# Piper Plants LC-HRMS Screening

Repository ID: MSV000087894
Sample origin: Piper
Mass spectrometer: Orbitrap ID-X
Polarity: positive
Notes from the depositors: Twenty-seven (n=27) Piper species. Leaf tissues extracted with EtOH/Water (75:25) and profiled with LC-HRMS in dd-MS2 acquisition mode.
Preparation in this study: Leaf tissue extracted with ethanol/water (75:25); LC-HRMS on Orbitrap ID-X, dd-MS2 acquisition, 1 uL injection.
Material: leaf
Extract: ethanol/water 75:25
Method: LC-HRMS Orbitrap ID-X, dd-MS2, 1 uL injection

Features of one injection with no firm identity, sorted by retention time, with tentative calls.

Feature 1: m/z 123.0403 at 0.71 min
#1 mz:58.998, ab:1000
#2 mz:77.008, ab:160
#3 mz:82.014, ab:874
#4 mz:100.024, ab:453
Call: Likely magnesium adduct ion: MgC4H7N2O+. (p = 0.57)

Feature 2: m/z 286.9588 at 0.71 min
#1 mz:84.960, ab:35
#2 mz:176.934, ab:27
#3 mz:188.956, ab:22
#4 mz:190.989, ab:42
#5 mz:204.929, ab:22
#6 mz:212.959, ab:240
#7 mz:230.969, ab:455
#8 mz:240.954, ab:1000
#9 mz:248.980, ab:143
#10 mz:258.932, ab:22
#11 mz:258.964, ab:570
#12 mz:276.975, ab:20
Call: Likely inorganic or metal-containing ion. (p = 0.80)

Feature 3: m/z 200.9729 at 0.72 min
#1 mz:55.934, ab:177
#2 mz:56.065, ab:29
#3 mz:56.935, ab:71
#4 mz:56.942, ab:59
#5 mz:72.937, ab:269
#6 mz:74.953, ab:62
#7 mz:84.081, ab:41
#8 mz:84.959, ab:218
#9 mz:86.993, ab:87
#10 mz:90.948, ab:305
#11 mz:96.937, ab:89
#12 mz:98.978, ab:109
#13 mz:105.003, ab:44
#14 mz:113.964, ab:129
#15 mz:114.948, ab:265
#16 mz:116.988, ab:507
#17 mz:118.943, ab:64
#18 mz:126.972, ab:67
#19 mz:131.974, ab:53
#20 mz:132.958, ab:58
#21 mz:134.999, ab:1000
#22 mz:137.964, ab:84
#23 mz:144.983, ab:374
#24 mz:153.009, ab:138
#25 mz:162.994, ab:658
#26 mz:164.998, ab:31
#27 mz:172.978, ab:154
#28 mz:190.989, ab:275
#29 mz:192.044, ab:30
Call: Best ion formula, uncertain: C11H2ClO2+. Much of the strong signal is not assigned to this ion.

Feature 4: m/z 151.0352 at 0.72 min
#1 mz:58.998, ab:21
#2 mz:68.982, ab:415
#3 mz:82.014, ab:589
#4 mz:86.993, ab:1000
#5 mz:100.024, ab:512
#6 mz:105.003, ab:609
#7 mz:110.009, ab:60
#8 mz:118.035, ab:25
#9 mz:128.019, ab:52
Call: Likely magnesium adduct ion: MgC5H7N2O2+. (p = 0.59)

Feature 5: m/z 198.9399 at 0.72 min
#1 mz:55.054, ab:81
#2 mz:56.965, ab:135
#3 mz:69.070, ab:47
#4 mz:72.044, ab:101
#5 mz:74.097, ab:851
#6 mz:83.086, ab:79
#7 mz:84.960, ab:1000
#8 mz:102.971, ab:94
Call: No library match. No confident formula.

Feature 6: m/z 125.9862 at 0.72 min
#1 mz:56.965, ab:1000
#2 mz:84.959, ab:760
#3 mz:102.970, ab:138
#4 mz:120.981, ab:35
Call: Likely inorganic or metal-containing ion. (p = 0.80)

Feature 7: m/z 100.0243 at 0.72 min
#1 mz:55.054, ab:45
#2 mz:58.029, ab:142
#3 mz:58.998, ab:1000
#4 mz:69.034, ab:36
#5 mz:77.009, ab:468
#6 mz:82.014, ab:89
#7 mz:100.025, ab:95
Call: Likely magnesium adduct ion: MgC2H6NO2+. This scan alone may not settle the call. (p = 0.86)

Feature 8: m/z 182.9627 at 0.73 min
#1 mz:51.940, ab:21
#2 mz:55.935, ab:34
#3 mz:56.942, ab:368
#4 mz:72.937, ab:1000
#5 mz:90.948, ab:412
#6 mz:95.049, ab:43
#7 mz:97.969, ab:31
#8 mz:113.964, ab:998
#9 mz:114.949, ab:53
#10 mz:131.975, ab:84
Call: Likely inorganic or metal-containing ion. (p = 0.80)

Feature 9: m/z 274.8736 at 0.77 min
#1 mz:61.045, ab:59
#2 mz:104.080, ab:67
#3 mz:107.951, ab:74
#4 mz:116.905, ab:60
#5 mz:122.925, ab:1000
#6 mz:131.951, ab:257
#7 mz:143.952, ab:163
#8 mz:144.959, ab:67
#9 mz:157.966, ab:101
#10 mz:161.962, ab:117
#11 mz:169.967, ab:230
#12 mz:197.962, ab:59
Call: Likely inorganic or metal-containing ion. (p = 0.65)

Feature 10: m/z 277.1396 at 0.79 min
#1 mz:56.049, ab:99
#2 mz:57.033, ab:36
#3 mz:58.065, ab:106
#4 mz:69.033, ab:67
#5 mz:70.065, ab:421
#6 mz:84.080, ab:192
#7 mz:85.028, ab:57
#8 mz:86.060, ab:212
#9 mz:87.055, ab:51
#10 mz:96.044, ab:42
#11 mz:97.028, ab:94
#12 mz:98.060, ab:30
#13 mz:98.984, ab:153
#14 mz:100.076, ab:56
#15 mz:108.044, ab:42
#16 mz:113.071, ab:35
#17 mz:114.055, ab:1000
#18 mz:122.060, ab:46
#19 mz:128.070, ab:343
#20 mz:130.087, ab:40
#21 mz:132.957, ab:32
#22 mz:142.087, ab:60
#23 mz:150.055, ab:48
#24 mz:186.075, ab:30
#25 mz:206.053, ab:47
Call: Best ion formula, uncertain: C11H21N2O6+. (p = 0.58)

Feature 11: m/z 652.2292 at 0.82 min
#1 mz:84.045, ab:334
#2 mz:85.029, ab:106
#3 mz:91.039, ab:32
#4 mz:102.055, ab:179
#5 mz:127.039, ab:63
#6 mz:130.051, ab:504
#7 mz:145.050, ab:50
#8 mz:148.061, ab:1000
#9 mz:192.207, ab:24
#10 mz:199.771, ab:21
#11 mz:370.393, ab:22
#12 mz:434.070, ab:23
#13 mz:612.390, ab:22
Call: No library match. No confident formula. By mass alone: 148.061 C6H6N5+, 85.029 C4H5O2+, 84.045 C4H6NO+.

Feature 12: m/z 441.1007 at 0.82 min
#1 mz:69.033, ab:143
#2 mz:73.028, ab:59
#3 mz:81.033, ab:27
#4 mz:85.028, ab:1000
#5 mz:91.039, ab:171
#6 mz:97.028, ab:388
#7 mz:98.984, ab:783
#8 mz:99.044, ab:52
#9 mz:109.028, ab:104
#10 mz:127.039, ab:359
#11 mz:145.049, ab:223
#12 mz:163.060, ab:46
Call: Fragment formulas: 127.039 C6H7O3+, 98.984 H4O4P+, 97.028 C5H5O2+, 85.028 C4H5O2+. Ion C12H26O15P+, likely [M+H]+ of C12H25O15P; structure open. (p = 0.86)

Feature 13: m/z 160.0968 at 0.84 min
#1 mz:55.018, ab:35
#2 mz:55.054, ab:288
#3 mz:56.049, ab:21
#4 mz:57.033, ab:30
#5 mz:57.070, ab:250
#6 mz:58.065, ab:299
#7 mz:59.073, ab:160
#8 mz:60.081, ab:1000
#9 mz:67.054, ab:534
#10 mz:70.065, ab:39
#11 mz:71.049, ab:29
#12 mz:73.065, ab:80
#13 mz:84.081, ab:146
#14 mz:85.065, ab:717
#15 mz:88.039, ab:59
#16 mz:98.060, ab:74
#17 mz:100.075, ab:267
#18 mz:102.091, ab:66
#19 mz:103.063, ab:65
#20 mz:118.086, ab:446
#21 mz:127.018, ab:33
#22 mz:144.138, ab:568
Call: Fragments: 85.065 C5H9O+, 67.054 C5H7+, 60.081 C3H10N+. Ion C7H14NO3+, likely [M+H]+ of C7H13NO3; structure open. (p = 0.72)

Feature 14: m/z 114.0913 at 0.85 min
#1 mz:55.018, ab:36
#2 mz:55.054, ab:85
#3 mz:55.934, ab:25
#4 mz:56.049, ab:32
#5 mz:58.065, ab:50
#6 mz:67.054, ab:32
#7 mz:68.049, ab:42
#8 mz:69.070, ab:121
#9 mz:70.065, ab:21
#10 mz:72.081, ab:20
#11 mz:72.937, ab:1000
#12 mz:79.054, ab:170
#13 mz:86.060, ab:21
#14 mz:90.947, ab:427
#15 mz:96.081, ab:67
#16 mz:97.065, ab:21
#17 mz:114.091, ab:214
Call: Peaks explained: 96.081 C6H10N+, 79.054 C6H7+, 69.070 C5H9+, 68.049 C4H6N+, 58.065 C3H8N+, 55.054 C4H7+. Composition C6H12NO+; not identified further. Much of the strong signal is not assigned to this ion.

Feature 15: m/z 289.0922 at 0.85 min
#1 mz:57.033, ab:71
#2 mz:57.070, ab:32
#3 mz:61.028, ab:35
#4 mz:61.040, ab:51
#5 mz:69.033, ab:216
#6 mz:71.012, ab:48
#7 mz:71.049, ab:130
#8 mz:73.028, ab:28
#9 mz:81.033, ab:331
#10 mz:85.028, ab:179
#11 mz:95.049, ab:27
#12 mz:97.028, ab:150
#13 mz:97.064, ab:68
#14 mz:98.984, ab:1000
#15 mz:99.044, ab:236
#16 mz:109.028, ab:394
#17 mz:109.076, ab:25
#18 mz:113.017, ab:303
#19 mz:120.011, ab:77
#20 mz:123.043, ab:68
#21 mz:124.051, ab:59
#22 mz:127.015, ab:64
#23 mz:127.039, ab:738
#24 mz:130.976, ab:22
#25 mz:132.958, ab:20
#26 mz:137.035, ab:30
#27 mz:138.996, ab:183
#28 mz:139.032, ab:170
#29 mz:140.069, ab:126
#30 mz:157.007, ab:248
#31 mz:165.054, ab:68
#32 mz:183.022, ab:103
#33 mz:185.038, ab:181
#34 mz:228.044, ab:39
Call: Best ion formula, uncertain: C12H17O8+. (p = 0.58)

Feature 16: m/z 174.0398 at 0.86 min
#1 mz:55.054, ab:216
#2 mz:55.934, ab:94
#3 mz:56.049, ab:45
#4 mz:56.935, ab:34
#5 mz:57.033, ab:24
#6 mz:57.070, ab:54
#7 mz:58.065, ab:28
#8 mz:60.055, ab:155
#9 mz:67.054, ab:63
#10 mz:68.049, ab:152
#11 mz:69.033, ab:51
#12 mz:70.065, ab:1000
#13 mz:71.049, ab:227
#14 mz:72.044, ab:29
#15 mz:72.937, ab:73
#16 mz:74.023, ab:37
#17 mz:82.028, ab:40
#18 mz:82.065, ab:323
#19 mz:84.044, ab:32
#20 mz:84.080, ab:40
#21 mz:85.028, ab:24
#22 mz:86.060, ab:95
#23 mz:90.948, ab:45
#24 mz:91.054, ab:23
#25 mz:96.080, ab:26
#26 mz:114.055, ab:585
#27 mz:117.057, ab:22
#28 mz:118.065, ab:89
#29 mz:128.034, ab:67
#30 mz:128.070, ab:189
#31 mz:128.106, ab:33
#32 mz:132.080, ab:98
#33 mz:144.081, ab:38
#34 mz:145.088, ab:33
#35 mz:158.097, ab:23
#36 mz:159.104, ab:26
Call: Fragments: 86.060 C4H8NO+, 71.049 C4H7O+, 68.049 C4H6N+, 55.054 C4H7+. Best ion formula, uncertain: C6H8NO5+. (p = 0.86)
